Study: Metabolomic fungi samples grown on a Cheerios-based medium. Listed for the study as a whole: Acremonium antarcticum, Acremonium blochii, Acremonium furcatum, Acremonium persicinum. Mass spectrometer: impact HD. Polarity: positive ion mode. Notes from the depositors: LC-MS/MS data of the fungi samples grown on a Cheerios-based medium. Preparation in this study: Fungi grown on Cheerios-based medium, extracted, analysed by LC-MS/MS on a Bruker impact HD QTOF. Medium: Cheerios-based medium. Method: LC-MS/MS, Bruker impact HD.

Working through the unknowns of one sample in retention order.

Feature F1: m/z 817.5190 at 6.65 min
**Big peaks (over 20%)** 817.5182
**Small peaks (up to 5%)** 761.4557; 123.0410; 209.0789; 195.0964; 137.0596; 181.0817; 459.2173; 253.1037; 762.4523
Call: Low-mass fragments fit 137.0596 C8H9O2+. No formula scored well. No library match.

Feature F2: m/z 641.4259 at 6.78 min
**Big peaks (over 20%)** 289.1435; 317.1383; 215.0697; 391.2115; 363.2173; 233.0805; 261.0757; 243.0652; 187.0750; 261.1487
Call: Best ion formula, uncertain: C35H61O10+. This ion alone may not settle the call.

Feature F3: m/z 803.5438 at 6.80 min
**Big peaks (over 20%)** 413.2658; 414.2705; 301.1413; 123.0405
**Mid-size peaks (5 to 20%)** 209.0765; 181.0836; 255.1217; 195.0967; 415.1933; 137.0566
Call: Best ion formula, uncertain: C48H76NaO8+. A better scan would help confirm this.
Peak formulas, by exact mass: 413.2658 C24H38NaO4+; 255.1217 C13H19O5+; 181.0836 C8H14NaO3+; 137.0566 C6H10NaO2+

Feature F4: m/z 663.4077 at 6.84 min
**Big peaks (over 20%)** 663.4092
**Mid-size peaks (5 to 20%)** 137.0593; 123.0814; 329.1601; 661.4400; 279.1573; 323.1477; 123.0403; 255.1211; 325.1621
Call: Ion C35H60NaO10+, likely [M+Na]+ of C35H60O10; structure open. A better scan would help confirm this.
Peak formulas, by exact mass: 663.4092 C35H60NaO10+ (precursor); 323.1477 C17H23O6+; 279.1573 C16H23O4+; 255.1211 C13H19O5+; 137.0593 C8H9O2+

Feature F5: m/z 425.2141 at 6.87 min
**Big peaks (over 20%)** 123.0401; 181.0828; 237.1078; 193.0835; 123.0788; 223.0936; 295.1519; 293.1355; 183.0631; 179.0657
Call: Ion C20H34NaO8+, likely [M+Na]+ of C20H34O8; structure open.
Peak formulas, by exact mass: 295.1519 C16H23O5+; 293.1355 C14H22NaO5+; 223.0936 C10H16NaO4+; 193.0835 C9H14NaO3+; 183.0631 C7H12NaO4+; 181.0828 C8H14NaO3+

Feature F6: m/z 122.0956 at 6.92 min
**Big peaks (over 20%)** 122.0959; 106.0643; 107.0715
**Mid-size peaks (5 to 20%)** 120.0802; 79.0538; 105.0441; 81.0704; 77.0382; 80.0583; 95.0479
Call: Ion C8H12N+, likely [M+H]+ of C8H11N; structure open.
Peak formulas, by exact mass: 122.0959 C8H12N+ (precursor); 106.0643 C7H8N+ loss of CH4; 81.0704 C6H9+ loss of C2H3N; 79.0538 C6H7+ loss of C2H5N; 77.0382 C6H5+ loss of C2H7N
Possible structures for C8H11N [M+H]+ (probability): 2,4,6-Trimethylpyridine, Cc1cc(C)nc(C)c1, p=0.21; 3,5-Xylidine, Cc1cc(C)cc(N)c1, p=0.04; 2,3-Xylidine, Cc1cccc(N)c1C, p=0.03; 2,4-Dimethylaniline, Cc1ccc(N)c(C)c1, p=0.03; not listed, p=0.69

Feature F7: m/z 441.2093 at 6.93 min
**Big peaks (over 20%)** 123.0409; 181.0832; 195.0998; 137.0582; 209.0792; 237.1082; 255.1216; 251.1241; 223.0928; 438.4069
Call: Ion C20H34NaO9+, likely [M+Na]+ of C20H34O9; structure open. A better scan would help confirm this.
Peak formulas, by exact mass: 255.1216 C13H19O5+; 251.1241 C12H20NaO4+; 237.1082 C11H18NaO4+; 223.0928 C10H16NaO4+; 209.0792 C11H13O4+; 181.0832 C8H14NaO3+; 137.0582 C8H9O2+

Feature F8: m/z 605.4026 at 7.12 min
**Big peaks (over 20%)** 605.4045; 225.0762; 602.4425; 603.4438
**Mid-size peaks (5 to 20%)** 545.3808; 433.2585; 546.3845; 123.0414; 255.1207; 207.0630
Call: Precursor loses C2H4O2 to 545.3808. No formula scored well. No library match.

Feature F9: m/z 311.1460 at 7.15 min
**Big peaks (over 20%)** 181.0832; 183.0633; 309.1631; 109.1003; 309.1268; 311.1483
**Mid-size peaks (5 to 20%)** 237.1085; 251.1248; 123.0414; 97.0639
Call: Best ion formula, uncertain: C14H24NaO6+. A better scan would help confirm this.
Peak formulas, by exact mass: 311.1483 C14H24NaO6+ (precursor); 251.1248 C12H20NaO4+ loss of C2H4O2; 237.1085 C11H18NaO4+ loss of C3H6O2; 181.0832 C8H14NaO3+; 109.1003 C8H13+; 97.0639 C6H9O+

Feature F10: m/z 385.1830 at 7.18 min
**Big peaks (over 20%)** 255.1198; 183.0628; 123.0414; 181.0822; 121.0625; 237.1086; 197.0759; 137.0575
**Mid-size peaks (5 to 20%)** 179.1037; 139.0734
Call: Best ion formula, uncertain: C17H30NaO8+.
Peak formulas, by exact mass: 255.1198 C11H20NaO5+; 237.1086 C11H18NaO4+; 183.0628 C7H12NaO4+; 181.0822 C8H14NaO3+; 179.1037 C9H16NaO2+; 139.0734 C6H12NaO2+; 137.0575 C6H10NaO2+; 121.0625 C6H10NaO+

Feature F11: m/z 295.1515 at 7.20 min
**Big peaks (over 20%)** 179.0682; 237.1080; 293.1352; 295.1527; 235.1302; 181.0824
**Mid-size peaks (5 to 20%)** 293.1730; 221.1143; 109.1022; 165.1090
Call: Best ion formula, uncertain: C14H24NaO5+. A better scan would help confirm this.

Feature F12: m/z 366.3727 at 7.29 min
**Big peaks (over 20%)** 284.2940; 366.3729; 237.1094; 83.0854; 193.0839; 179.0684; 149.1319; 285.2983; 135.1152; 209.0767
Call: Best ion formula, uncertain: C24H48NO+. Much of the strong signal is not assigned to this ion.

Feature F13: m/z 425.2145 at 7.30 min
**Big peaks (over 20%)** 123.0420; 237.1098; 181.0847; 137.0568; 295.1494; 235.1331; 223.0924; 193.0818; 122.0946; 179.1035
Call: Ion C20H34NaO8+, likely [M+Na]+ of C20H34O8; structure open.
Peak formulas, by exact mass: 237.1098 C11H18NaO4+; 223.0924 C10H16NaO4+; 181.0847 C10H13O3+; 179.1035 C9H16NaO2+; 137.0568 C6H10NaO2+

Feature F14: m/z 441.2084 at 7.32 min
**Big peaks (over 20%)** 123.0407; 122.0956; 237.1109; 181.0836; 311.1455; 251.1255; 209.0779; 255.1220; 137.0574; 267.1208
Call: Ion C20H34NaO9+, likely [M+Na]+ of C20H34O9; structure open. A better scan would help confirm this.
Peak formulas, by exact mass: 311.1455 C14H24NaO6+; 267.1208 C14H19O5+; 255.1220 C13H19O5+; 237.1109 C13H17O4+; 209.0779 C9H14NaO4+; 181.0836 C8H14NaO3+; 137.0574 C6H10NaO2+

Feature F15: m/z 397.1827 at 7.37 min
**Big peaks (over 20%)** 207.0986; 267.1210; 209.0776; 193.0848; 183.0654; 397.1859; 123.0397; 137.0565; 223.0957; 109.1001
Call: Ion C18H30NaO8+, likely [M+Na]+ of C18H30O8; structure open. A better scan would help confirm this.
Peak formulas, by exact mass: 397.1859 C18H30NaO8+ (precursor); 267.1210 C14H19O5+; 223.0957 C12H15O4+; 209.0776 C9H14NaO4+; 207.0986 C10H16NaO3+; 193.0848 C11H13O3+; 183.0654 C9H11O4+; 137.0565 C6H10NaO2+; 109.1001 C8H13+

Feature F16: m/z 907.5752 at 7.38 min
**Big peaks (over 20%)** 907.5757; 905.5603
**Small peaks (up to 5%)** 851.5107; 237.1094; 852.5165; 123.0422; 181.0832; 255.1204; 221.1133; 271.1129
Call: Best ion formula, uncertain: C48H84NaO14+. A better scan would help confirm this.

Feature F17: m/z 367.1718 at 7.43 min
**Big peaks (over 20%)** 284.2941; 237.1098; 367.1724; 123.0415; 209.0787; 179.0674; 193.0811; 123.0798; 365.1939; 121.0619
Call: Ion C17H28NaO7+, likely [M+Na]+ of C17H28O7; structure open. A better scan would help confirm this.
Peak formulas, by exact mass: 367.1724 C17H28NaO7+ (precursor); 237.1098 C11H18NaO4+; 179.0674 C8H12NaO3+; 121.0619 C6H10NaO+

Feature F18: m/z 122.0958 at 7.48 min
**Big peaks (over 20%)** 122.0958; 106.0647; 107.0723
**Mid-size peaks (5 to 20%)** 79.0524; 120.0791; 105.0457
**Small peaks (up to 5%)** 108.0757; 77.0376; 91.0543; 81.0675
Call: Precursor loses C2H7N to 77.0376. Low-mass fragments fit 106.0647 C7H8N+, 91.0543 C7H7+. No formula scored well. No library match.

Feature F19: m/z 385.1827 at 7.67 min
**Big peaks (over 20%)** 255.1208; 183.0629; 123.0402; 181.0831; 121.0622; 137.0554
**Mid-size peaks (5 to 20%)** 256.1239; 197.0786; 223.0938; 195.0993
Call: Best ion formula, uncertain: C17H30NaO8+.
Peak formulas, by exact mass: 255.1208 C13H19O5+; 223.0938 C10H16NaO4+; 197.0786 C8H14NaO4+; 195.0993 C9H16NaO3+; 183.0629 C7H12NaO4+; 181.0831 C8H14NaO3+; 121.0622 C6H10NaO+

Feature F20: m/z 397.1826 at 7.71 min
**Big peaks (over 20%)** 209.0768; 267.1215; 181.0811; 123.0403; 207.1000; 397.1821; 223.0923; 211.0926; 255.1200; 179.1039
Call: Ion C18H30NaO8+, likely [M+Na]+ of C18H30O8; structure open. A better scan would help confirm this.
Peak formulas, by exact mass: 397.1821 C18H30NaO8+ (precursor); 267.1215 C14H19O5+; 255.1200 C11H20NaO5+; 223.0923 C10H16NaO4+; 211.0926 C9H16NaO4+; 209.0768 C9H14NaO4+; 207.1000 C12H15O3+; 179.1039 C9H16NaO2+

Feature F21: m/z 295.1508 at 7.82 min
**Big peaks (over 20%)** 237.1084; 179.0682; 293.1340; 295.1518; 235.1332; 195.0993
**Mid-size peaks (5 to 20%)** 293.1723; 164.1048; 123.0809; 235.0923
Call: Best ion formula, uncertain: C14H24NaO5+. A better scan would help confirm this.
Peak formulas, by exact mass: 295.1518 C14H24NaO5+ (precursor); 237.1084 C11H18NaO4+ loss of C3H6O; 235.0923 C11H16NaO4+ loss of C3H8O; 195.0993 C9H16NaO3+; 179.0682 C8H12NaO3+

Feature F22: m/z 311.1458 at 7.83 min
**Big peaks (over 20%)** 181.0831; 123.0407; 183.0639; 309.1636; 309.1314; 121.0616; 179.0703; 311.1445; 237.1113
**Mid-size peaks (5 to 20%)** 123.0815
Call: Best ion formula, uncertain: C14H24NaO6+. The call may need more than this one scan.
Peak formulas, by exact mass: 311.1445 C14H24NaO6+ (precursor); 237.1113 C13H17O4+ loss of CH7NaO2; 183.0639 C9H11O4+; 181.0831 C8H14NaO3+; 121.0616 C6H10NaO+

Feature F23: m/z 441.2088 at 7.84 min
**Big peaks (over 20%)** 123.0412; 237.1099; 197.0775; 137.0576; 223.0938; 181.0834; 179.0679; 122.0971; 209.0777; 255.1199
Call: Ion C20H34NaO9+, likely [M+Na]+ of C20H34O9; structure open. A better scan would help confirm this.
Peak formulas, by exact mass: 255.1199 C11H20NaO5+; 223.0938 C10H16NaO4+; 209.0777 C9H14NaO4+; 197.0775 C8H14NaO4+; 181.0834 C8H14NaO3+; 179.0679 C8H12NaO3+; 137.0576 C6H10NaO2+

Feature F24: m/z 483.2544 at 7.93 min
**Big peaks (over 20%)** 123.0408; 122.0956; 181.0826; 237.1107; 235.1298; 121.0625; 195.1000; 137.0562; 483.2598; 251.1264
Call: Best ion formula, uncertain: C23H40NaO9+. A better scan would help confirm this.
Peak formulas, by exact mass: 483.2598 C23H40NaO9+ (precursor); 251.1264 C14H19O4+; 237.1107 C13H17O4+; 235.1298 C12H20NaO3+; 195.1000 C11H15O3+; 181.0826 C8H14NaO3+; 137.0562 C6H10NaO2+; 121.0625 C6H10NaO+

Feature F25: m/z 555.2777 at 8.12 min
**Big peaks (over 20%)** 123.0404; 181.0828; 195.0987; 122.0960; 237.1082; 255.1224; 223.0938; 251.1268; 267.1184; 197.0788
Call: Ion C26H44NaO11+, likely [M+Na]+ of C26H44O11; structure open. A better scan would help confirm this.
Peak formulas, by exact mass: 267.1184 C12H20NaO5+; 255.1224 C13H19O5+; 251.1268 C14H19O4+; 237.1082 C11H18NaO4+; 223.0938 C10H16NaO4+; 195.0987 C9H16NaO3+; 181.0828 C8H14NaO3+

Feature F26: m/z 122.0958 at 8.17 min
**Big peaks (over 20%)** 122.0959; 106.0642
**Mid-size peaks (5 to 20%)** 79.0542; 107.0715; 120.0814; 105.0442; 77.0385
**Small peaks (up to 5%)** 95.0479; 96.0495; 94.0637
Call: Precursor loses C2H7N to 77.0385. Low-mass fragments fit 79.0542 C6H7+, 77.0385 C6H5+. No formula scored well. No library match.

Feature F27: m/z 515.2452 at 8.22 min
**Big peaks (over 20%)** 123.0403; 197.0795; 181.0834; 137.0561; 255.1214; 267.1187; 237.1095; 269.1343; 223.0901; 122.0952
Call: Best ion formula, uncertain: C23H40NaO11+. A better scan would help confirm this.
Peak formulas, by exact mass: 269.1343 C12H22NaO5+; 267.1187 C12H20NaO5+; 255.1214 C13H19O5+; 237.1095 C11H18NaO4+; 197.0795 C10H13O4+; 181.0834 C8H14NaO3+; 137.0561 C6H10NaO2+

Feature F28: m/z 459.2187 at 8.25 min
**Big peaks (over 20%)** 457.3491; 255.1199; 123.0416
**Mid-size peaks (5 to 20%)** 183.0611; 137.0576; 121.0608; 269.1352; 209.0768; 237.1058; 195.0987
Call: Probably not a sample metabolite as such: magnesium adduct ion, MgC16H38N3O8Cl+.

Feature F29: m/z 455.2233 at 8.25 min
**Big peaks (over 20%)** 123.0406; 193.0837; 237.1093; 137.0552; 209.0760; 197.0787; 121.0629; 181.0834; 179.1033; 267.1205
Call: Best ion formula, uncertain: C21H36NaO9+. A better scan would help confirm this.
Peak formulas, by exact mass: 237.1093 C11H18NaO4+; 193.0837 C9H14NaO3+; 181.0834 C8H14NaO3+; 179.1033 C9H16NaO2+; 121.0629 C6H10NaO+

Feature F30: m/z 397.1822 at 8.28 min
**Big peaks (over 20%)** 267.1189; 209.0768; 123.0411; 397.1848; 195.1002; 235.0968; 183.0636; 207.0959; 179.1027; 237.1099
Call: Ion C18H30NaO8+, likely [M+Na]+ of C18H30O8; structure open. A better scan would help confirm this.
Peak formulas, by exact mass: 397.1848 C18H30NaO8+ (precursor); 267.1189 C12H20NaO5+; 209.0768 C9H14NaO4+; 195.1002 C11H15O3+; 183.0636 C9H11O4+; 179.1027 C9H16NaO2+

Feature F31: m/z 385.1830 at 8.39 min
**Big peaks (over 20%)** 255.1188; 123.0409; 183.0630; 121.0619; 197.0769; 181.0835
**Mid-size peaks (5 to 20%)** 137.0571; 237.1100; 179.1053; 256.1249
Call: Best ion formula, uncertain: C17H30NaO8+.
Peak formulas, by exact mass: 255.1188 C11H20NaO5+; 197.0769 C8H14NaO4+; 183.0630 C7H12NaO4+; 181.0835 C8H14NaO3+; 179.1053 C11H15O2+; 137.0571 C6H10NaO2+; 121.0619 C6H10NaO+

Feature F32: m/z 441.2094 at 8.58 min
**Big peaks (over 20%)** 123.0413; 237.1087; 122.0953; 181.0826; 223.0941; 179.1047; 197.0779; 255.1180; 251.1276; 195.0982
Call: Ion C20H34NaO9+, likely [M+Na]+ of C20H34O9; structure open. A better scan would help confirm this.
Peak formulas, by exact mass: 251.1276 C14H19O4+; 237.1087 C11H18NaO4+; 223.0941 C10H16NaO4+; 197.0779 C8H14NaO4+; 195.0982 C9H16NaO3+; 181.0826 C8H14NaO3+

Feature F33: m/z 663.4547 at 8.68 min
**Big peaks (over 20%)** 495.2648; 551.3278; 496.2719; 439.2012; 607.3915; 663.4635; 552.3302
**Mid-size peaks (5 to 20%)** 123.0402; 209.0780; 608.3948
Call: [M+H]+ of C42H63O4P, probably Tris(2,4-di-tert-butylphenyl)phosphate, CC(C)(C)c1ccc(OP(=O)(Oc2ccc(C(C)(C)C)cc2C(C)(C)C)Oc2ccc(C(C)(C)C)cc2C(C)(C)C)c(C(C)(C)C)c1. Likely class: Organic phosphoric acids and derivatives.
Peak formulas, by exact mass: 551.3278 C34H48O4P+; 496.2719 C30H41O4P+•; 495.2648 C30H40O4P+; 439.2012 C26H32O4P+
Possible structures for C42H63O4P [M+H]+ (probability): Tris(2,4-di-tert-butylphenyl)phosphate, CC(C)(C)c1ccc(OP(=O)(Oc2ccc(C(C)(C)C)cc2C(C)(C)C)Oc2ccc(C(C)(C)C)cc2C(C)(C)C)c(C(C)(C)C)c1, p=0.79; not listed, p=0.21

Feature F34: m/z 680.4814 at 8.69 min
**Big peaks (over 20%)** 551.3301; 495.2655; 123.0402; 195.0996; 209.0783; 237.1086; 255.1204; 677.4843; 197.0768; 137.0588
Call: Best ion formula, uncertain: C42H67NO4P+. A better scan would help confirm this.
